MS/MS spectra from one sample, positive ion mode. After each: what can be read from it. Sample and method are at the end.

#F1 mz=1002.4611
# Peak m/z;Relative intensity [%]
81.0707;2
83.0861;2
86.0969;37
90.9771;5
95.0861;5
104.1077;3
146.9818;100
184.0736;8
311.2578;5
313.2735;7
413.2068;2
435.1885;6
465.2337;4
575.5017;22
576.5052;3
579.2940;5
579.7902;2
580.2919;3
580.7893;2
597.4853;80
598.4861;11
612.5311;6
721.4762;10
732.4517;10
Fragments with one fitting formula: 95.0861 C7H11+, 86.0969 C5H12N+. It comes off at 67.0 min.

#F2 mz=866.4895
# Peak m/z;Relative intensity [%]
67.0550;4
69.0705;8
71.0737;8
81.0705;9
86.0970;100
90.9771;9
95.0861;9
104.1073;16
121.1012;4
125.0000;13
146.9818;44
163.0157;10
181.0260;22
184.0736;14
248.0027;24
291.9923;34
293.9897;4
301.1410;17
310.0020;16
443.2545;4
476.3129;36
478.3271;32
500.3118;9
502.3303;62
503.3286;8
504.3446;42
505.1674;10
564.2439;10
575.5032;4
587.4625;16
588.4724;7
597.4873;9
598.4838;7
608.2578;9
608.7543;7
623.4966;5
Fragments with one fitting formula: 104.1073 C5H14NO+, 95.0861 C7H11+, 86.0970 C5H12N+, 81.0705 C6H9+, 69.0705 C5H9+. It comes off at 67.2 min.

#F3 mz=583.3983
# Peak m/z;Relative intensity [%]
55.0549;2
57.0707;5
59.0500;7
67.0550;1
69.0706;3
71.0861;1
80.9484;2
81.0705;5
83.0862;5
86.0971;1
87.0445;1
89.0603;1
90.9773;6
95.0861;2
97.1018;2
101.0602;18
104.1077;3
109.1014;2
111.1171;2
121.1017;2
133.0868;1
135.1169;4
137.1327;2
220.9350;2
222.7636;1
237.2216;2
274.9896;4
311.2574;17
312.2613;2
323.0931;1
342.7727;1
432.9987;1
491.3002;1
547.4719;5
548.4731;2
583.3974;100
Fragments with one fitting formula: 137.1327 C10H17+, 135.1169 C10H15+, 133.0868 C6H13O3+, 121.1017 C9H13+, 111.1171 C8H15+, 109.1014 C8H13+, 104.1077 C5H14NO+, 101.0602 C5H9O2+, 97.1018 C7H13+, 95.0861 C7H11+, 89.0603 C4H9O2+, 87.0445 C4H7O2+, 86.0971 C5H12N+, 83.0862 C6H11+, 81.0705 C6H9+, 71.0861 C5H11+, 55.0549 C4H7+. It comes off at 67.2 min.

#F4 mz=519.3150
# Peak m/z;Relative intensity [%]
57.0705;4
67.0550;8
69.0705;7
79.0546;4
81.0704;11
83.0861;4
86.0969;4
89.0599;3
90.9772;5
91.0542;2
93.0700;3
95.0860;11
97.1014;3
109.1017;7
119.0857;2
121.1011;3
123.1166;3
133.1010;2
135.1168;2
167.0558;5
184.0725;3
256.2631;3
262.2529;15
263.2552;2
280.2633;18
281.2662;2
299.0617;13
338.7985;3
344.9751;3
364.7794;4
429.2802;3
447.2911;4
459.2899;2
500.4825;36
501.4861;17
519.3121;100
Fragments with one fitting formula: 135.1168 C10H15+, 121.1011 C9H13+, 119.0857 C9H11+, 109.1017 C8H13+, 97.1014 C7H13+, 95.0860 C7H11+, 93.0700 C7H9+, 91.0542 C7H7+, 89.0599 C4H9O2+, 86.0969 C5H12N+, 83.0861 C6H11+, 81.0704 C6H9+, 79.0546 C6H7+, 69.0705 C5H9+, 57.0705 C4H9+. It comes off at 67.3 min.

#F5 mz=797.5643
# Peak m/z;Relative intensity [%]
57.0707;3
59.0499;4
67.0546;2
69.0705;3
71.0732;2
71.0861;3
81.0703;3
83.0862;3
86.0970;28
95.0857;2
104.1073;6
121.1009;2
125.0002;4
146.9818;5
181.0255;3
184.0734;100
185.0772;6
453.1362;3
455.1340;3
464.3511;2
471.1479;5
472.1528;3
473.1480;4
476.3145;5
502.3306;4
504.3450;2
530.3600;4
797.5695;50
Fragments with one fitting formula: 104.1073 C5H14NO+, 86.0970 C5H12N+. It comes off at 67.3 min.

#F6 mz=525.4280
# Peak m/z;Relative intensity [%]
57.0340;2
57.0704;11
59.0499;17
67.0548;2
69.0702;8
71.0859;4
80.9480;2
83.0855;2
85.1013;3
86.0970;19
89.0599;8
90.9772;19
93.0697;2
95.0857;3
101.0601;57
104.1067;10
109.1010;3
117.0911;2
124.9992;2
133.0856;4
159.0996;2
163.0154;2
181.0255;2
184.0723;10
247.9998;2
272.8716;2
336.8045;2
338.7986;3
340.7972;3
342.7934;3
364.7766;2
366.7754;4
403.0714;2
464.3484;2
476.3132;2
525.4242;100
Fragments with one fitting formula: 109.1010 C8H13+, 101.0601 C5H9O2+, 95.0857 C7H11+, 89.0599 C4H9O2+, 86.0970 C5H12N+, 85.1013 C6H13+, 71.0859 C5H11+, 69.0702 C5H9+, 57.0704 C4H9+. It comes off at 67.5 min.

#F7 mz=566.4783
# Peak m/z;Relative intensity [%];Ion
55.0550;2;
57.0707;100;C4H9+
59.0498;8;C3H7O+
66.9780;2;
67.0548;2;
69.0705;4;
71.0860;3;
83.0495;12;C5H7O+
83.0858;2;
85.1016;2;
86.0969;15;C5H12N+
89.0601;2;
90.9771;11;
93.0702;3;
95.0859;8;C7H11+
104.1072;3;
107.0858;2;
111.0441;2;
121.1013;12;C9H13+
135.0807;3;
141.0540;2;
149.0961;12;C10H13O+
158.9643;3;
167.1069;16;C10H15O2+
177.0905;10;
184.0731;3;
195.1016;76;C11H15O3+
213.1115;3;
220.9336;2;
226.9530;3;
251.9252;2;
530.3637;4;
Tentative composition C34H64NO5+. This spectrum alone may not be enough to confirm it. Estimated probability 0.71. It comes off at 67.6 min.

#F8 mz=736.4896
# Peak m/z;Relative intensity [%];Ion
57.0341;14;C3H5O+
57.0707;29;C4H9+
59.0499;49;C3H7O+
67.0549;13;C5H7+
69.0704;19;C5H9+
71.0862;29;C5H11+
81.0704;20;C6H9+
83.0862;18;C6H11+
85.1019;17;C6H13+
86.0971;18;C5H12N+
89.0602;5;
90.9771;14;
93.0703;5;C7H9+
95.0861;20;C7H11+
97.1017;9;C7H13+
101.0603;4;C5H9O2+
103.0757;4;
104.1073;32;C5H14NO+
107.0856;4;C8H11+
120.9663;87;
121.1013;13;C9H13+
123.1168;5;C9H15+
135.1167;12;C10H15+
145.9981;4;
164.0083;94;C2H8NNaO4P+
184.0732;52;
313.2730;28;
389.0036;5;
391.0011;4;
415.2207;4;
437.2054;9;
464.3503;10;
549.4904;8;C35H65O4+
573.4880;27;
595.4695;100;
596.4730;15;
Composition C39H72NNaO8P+; not identified further. Estimated probability 0.93. It comes off at 67.6 min.

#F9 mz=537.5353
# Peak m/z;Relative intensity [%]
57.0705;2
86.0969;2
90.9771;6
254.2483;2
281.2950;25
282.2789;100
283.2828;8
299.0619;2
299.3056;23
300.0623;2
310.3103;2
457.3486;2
Composition C34H69N2O2+; not identified further. It comes off at 67.7 min.

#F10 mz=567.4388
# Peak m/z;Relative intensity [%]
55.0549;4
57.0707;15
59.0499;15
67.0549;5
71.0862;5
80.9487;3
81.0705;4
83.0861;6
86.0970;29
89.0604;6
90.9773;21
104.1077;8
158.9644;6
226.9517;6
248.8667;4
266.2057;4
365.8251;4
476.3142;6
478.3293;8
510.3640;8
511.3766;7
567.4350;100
Fragments with one fitting formula: 104.1077 C5H14NO+, 89.0604 C4H9O2+, 86.0970 C5H12N+, 83.0861 C6H11+, 81.0705 C6H9+, 71.0862 C5H11+, 67.0549 C5H7+. It comes off at 67.9 min.

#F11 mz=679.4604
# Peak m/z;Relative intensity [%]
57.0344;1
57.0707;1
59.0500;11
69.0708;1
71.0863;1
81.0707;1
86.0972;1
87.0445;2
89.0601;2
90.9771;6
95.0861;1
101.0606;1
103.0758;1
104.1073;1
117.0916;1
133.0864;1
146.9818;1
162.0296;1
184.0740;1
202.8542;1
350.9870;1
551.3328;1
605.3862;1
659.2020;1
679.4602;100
Fragments with one fitting formula: 133.0864 C6H13O3+, 117.0916 C6H13O2+, 104.1073 C5H14NO+, 103.0758 C5H11O2+, 95.0861 C7H11+, 89.0601 C4H9O2+, 87.0445 C4H7O2+, 86.0972 C5H12N+. It comes off at 68.2 min.

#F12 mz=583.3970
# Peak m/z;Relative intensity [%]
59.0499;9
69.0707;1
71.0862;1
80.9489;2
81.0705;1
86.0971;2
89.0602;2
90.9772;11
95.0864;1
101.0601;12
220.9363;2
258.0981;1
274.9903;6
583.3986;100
Fragments with one fitting formula: 101.0601 C5H9O2+, 89.0602 C4H9O2+, 86.0971 C5H12N+, 81.0705 C6H9+, 71.0862 C5H11+. It comes off at 68.4 min.

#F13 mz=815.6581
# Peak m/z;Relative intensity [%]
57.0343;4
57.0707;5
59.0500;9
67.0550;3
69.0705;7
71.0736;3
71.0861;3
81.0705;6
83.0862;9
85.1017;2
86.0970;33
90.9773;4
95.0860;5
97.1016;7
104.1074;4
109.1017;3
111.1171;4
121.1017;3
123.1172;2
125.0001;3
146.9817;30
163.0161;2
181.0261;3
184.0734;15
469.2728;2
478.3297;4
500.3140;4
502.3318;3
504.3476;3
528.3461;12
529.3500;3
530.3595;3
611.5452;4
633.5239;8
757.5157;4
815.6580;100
Fragments with one fitting formula: 123.1172 C9H15+, 121.1017 C9H13+, 111.1171 C8H15+, 109.1017 C8H13+, 104.1074 C5H14NO+, 97.1016 C7H13+, 95.0860 C7H11+, 86.0970 C5H12N+, 85.1017 C6H13+, 83.0862 C6H11+, 81.0705 C6H9+, 71.0861 C5H11+, 69.0705 C5H9+. It comes off at 68.6 min.

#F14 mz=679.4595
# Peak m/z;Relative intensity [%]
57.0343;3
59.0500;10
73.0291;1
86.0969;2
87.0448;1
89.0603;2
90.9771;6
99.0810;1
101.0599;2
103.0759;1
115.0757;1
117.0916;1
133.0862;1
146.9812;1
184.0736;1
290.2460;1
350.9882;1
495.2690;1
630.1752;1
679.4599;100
Fragments with one fitting formula: 133.0862 C6H13O3+, 117.0916 C6H13O2+, 115.0757 C6H11O2+, 103.0759 C5H11O2+, 101.0599 C5H9O2+, 99.0810 C6H11O+, 89.0603 C4H9O2+, 87.0448 C4H7O2+, 86.0969 C5H12N+, 73.0291 C3H5O2+. It comes off at 68.7 min.

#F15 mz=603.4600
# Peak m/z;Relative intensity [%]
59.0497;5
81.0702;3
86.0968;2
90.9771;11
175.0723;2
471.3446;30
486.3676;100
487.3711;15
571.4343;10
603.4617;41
Tentative composition C35H64NaO6+. This ion alone may not settle the call. It comes off at 68.7 min.

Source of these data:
Source: Bathymodiolus brooksi
Instrument: Q Exactive
Preparation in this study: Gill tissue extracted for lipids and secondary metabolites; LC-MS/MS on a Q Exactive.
Material: gill tissue
Study: Bathymodiolus comp
Repository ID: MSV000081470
